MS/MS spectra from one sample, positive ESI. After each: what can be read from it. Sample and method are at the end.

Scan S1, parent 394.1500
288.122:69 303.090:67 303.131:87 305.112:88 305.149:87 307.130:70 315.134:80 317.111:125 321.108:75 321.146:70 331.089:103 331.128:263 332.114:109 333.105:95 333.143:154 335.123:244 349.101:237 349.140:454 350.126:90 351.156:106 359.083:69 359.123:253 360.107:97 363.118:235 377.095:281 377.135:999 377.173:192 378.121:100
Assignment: No confident match or formula. RT = 118 s

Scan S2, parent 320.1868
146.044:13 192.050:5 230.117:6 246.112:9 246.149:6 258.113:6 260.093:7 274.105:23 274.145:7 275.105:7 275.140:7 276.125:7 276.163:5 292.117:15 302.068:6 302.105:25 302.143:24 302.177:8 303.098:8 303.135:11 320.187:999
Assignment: Precursor loses H2O to 302.177, C2H6O to 274.145. RT = 147 s

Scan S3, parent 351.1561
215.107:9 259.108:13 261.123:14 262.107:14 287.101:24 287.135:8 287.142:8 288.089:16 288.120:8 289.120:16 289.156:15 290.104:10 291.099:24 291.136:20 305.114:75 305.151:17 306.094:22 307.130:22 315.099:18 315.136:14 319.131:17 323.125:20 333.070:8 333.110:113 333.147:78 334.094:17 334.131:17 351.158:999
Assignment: Precursor loses C2H4 to 323.125, CH2O2 to 305.151, C2H6O to 305.114, C2H4O2 to 291.136. RT = 102 s

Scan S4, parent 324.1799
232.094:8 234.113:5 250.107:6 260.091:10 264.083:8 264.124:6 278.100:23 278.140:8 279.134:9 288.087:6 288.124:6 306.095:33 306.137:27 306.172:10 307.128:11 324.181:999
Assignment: Tentative composition C17H26NO5+. This spectrum alone may not be enough to confirm it. RT = 117 s

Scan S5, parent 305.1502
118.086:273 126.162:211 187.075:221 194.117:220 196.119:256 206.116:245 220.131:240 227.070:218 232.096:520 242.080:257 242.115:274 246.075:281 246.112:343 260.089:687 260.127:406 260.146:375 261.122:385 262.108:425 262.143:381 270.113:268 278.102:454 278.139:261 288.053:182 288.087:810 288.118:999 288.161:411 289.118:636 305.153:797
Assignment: Precursor loses HCN to 278.139, H2O + NH3 to 270.113, CH3NO to 260.127. Fragments with one fitting formula: 118.086 C5H12NO2+. RT = 121 s

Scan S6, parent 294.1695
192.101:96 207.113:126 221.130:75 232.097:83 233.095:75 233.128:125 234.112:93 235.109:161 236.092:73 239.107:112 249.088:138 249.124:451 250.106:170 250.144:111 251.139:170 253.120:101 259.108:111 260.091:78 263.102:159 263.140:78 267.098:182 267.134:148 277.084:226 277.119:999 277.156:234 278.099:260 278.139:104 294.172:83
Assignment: Reads as metal adduct ion. RT = 142 s

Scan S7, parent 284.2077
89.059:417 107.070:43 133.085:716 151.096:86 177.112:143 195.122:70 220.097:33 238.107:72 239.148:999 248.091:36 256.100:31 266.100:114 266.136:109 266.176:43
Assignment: [M+NH4]+ of C12H26O6; best candidate, uncertain: 3,6,9,12,15-Pentaoxaheptadecan-1-ol, CCOCCOCCOCCOCCOCCO. Likely class: Organooxygen compounds. RT = 135 s.
Peaks: 89.059 C4H9O2+; 107.070 C4H11O3+; 133.085 C6H13O3+; 151.096 C6H15O4+; 195.122 C8H19O5+ (loss of C4H11NO); 239.148 C10H23O6+ (loss of C2H7N)
Chance of each structure for C12H26O6 [M+NH4]+: 3,6,9,12,15-Pentaoxaheptadecan-1-ol, CCOCCOCCOCCOCCOCCO: 0.53; none of these: 0.47

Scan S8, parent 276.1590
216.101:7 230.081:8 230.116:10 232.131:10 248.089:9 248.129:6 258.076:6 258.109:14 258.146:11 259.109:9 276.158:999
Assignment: Tentative composition C16H22NO3+. This spectrum alone may not be enough to confirm it. RT = 134 s

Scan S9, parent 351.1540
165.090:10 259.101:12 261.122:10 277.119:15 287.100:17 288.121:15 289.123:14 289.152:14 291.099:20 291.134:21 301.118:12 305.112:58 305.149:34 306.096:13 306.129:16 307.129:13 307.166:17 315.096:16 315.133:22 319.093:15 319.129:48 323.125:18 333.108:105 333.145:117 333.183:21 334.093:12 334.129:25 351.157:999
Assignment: Precursor loses 2 H2O to 315.133, C2H7N to 306.096, CH2O2 to 305.149, C2H6O to 305.112. RT = 143 s

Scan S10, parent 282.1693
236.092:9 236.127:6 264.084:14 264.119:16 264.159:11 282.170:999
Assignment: C15H24NO4+; most likely C15H23NO4 as [M+H]+. No structure assigned. RT = 131 s

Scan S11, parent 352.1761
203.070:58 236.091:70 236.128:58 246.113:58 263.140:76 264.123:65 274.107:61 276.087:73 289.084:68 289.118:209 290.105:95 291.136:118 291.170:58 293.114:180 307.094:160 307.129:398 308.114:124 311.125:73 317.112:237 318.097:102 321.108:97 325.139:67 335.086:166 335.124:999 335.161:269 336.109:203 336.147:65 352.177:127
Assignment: Reads as metal adduct ion. This scan alone may not settle the call. RT = 108 s

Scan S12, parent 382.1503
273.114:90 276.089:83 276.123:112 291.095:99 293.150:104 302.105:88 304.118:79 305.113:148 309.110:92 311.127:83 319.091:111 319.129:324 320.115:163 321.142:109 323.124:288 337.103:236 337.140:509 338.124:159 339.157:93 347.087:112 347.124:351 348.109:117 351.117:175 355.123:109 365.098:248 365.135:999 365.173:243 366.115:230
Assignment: Reads as metal adduct ion. RT = 121 s

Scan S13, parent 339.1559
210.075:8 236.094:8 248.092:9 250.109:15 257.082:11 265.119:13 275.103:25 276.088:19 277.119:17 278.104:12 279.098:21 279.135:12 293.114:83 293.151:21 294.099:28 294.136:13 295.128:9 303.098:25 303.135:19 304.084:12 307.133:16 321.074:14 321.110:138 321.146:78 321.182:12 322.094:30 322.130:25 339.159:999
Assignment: Precursor loses 2 H2O to 303.135, CH2O2 to 293.151, C2H6O to 293.114. RT = 99 s

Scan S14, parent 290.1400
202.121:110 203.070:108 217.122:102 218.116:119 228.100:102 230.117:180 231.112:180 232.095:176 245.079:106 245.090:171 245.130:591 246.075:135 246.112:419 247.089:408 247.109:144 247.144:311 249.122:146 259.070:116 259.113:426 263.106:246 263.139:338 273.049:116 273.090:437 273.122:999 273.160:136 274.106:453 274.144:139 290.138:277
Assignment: Unassigned. RT = 146 s

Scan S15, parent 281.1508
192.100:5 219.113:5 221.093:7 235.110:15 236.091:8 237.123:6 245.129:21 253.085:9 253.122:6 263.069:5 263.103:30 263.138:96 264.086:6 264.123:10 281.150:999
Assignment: Precursor loses NH3 to 264.123, 2 H2O to 245.129, C2H6O to 235.110. RT = 90 s

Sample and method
Source given for the study: environmental samples
Mass spectrometer: Q Exactive
Sample metadata: material: deep seawater dissolved organic matter; setting: Eastern Tropical North Pacific, deep water (>500 m)
Dataset: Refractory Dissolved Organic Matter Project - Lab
